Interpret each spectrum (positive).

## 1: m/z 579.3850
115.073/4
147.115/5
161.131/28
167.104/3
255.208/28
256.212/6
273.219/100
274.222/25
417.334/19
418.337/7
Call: [M+H]+ of C33H54O8; probably Timosaponin a1, CC1CCC2(OC1)OC1CC3C4CCC5CC(OC6OC(CO)C(O)C(O)C6O)CCC5(C)C4CCC3(C)C1C2C or a near isomer. Estimated probability 0.71. Eluted at 280 s.
Ranked candidates: Timosaponin a1, CC1CCC2(OC1)OC1CC3C4CCC5CC(OC6OC(CO)C(O)C(O)C6O)CCC5(C)C4CCC3(C)C1C2C as [M+H]+: 0.18; Asparagoside B, CC(CCC1(O)OC2CC3C4CCC5CC(O)CCC5(C)C4CCC3(C)C2C1C)COC1OC(CO)C(O)C(O)C1O as [M+H-H2O]+: 0.07; something else: 0.75
Peak formulas, by exact mass: 147.115 C11H15+; 161.131 C12H17+; 255.208 C19H27+; 273.219 C19H29O+; 417.334 C27H45O3+ loss of C6H10O5

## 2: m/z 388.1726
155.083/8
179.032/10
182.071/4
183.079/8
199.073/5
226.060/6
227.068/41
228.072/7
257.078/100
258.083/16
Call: C21H26NO6+; most likely C21H22O6 as [M+NH4]+. No structure assigned. Estimated probability 0.85. Eluted at 280 s.
Peak formulas, by exact mass: 155.083 C12H11+; 179.032 C9H7O4+; 183.079 C13H11O+; 199.073 C13H11O2+ loss of C8H15NO4; 227.068 C14H11O3+ loss of C7H15NO3; 257.078 C15H13O4+ loss of C6H13NO2

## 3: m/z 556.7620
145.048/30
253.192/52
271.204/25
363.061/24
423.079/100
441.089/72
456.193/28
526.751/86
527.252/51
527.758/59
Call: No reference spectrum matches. No confident formula. Precursor loses CH2O to 526.751. Eluted at 269 s.

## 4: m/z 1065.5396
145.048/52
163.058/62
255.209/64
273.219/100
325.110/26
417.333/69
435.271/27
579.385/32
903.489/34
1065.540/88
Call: Ion formula C51H83O23+; adduct and structure open. What was isolated is the M+2 isotope of that ion. Estimated probability 0.94. Eluted at 272 s.

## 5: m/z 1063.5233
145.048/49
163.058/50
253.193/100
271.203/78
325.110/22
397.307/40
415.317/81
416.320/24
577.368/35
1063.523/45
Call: [M+H-H2O]+ of C51H84O24; a weak lead is CC(CCC1(O)OC2CC3C4CC=C5CC(OC6OC(CO)C(OC7OC(CO)C(O)C(O)C7OC7OC(CO)C(O)C(O)C7O)C(O)C6O)CCC5(C)C4CCC3(C)C2C1C)COC1OC(CO)C(O)C(O)C1O or something close to it. Estimated probability 0.51. Eluted at 270 s.
Peak formulas, by exact mass: 145.048 C6H9O4+; 163.058 C6H11O5+; 253.193 C19H25+; 271.203 C19H27O+; 325.110 C12H21O10+; 397.307 C27H41O2+; 415.317 C27H43O3+; 1063.523 precursor

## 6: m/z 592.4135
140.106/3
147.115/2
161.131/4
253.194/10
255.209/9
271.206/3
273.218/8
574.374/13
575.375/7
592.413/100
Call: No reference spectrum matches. No confident formula. Eluted at 286 s.

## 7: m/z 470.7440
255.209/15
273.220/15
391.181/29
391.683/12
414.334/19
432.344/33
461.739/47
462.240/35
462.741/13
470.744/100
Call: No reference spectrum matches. No confident formula. Eluted at 290 s.

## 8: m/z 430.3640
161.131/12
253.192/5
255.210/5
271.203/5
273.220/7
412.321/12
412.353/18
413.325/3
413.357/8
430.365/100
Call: Tentative composition C28H48NO2+. A better scan would help confirm this. Estimated probability 0.84. Eluted at 285 s.
Peak formulas, by exact mass: 161.131 C12H17+; 255.210 C19H27+ loss of C9H21NO2; 271.203 C19H27O+ loss of C9H21NO; 273.220 C19H29O+ loss of C9H19NO; 412.353 C28H46NO+ loss of H2O; 430.365 precursor

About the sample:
Source given for the study: food metagenome
Instrument: maXis
Study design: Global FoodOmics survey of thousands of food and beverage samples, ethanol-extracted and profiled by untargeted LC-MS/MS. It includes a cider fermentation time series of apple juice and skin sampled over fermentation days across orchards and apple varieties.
Extract: ethanol-water
Method: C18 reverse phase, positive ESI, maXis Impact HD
Material: food
Study: GFOP - Food - Plate1-26;28
